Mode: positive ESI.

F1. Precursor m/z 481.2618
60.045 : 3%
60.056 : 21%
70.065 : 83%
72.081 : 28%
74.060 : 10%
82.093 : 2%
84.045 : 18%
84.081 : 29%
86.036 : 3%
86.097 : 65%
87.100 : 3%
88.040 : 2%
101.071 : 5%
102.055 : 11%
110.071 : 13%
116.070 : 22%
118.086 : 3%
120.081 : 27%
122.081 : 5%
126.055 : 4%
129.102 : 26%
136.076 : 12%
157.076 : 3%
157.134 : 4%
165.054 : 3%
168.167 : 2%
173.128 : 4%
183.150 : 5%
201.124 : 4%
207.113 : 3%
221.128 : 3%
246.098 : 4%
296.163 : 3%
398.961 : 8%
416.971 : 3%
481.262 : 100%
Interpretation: Best ion formula, uncertain: C21H38N4NaO7+. Another ion of the same compound would help confirm this. (p = 0.53). It comes off at 2.0 min.
Peak assignments: m/z 60.045 C2H6NO+; m/z 70.065 C4H8N+; m/z 72.081 C4H10N+; m/z 74.060 C3H8NO+; m/z 84.045 C4H6NO+; m/z 84.081 C5H10N+; m/z 86.097 C5H12N+; m/z 101.071 C4H9N2O+; m/z 102.055 C4H8NO2+; m/z 110.071 C5H8N3+; m/z 116.070 C5H10NO2+; m/z 118.086 C5H12NO2+; m/z 120.081 C8H10N+; m/z 122.081 C4H12NO3+; m/z 126.055 C6H8NO2+; m/z 129.102 C6H13N2O+; m/z 136.076 C8H10NO+; m/z 157.076 C10H9N2+; m/z 157.134 C8H17N2O+; m/z 173.128 C8H17N2O2+; m/z 183.150 C10H19N2O+; m/z 246.098 C10H16NO6+; m/z 481.262 precursor

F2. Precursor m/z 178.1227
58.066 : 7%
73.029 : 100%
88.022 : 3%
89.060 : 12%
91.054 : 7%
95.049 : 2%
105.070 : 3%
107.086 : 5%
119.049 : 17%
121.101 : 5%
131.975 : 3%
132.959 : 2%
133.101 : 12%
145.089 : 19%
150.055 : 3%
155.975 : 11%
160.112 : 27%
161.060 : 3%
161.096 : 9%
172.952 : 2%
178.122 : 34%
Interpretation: Ion C11H16NO+, likely [M+H]+ of C11H15NO; structure open. Some main peaks are unassigned, so the spectrum may be mixed. It comes off at 2.0 min.

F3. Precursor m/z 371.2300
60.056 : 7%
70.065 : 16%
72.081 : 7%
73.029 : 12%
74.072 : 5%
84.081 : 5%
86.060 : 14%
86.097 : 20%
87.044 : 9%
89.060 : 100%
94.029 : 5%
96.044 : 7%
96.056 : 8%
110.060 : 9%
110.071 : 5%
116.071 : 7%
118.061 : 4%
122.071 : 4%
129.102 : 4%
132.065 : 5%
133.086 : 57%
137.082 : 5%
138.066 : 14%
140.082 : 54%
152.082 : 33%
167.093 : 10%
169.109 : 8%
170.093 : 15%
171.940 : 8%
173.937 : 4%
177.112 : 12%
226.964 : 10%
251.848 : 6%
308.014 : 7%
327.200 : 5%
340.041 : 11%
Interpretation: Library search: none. Formula: undetermined. By mass alone: 133.086 C6H13O3+, 132.065 C5H10NO3+, 116.071 C5H10NO2+, 110.071 C5H8N3+, 110.060 C6H8NO+, 96.056 C4H6N3+, 89.060 C4H9O2+, 87.044 C4H7O2+, 86.097 C5H12N+, 86.060 C4H8NO+, 74.072 C2H8N3+, 73.029 C3H5O2+, 72.081 C4H10N+, 70.065 C4H8N+. It comes off at 2.0 min.

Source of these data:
Source given for the study: environmental samples
Mass spectrometer: Q Exactive
Study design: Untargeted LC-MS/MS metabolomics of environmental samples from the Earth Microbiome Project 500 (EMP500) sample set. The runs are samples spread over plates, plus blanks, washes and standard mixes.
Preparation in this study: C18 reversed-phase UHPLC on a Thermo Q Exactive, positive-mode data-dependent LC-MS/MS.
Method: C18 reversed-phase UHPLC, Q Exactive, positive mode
Title: EMP 500 Metabolomics
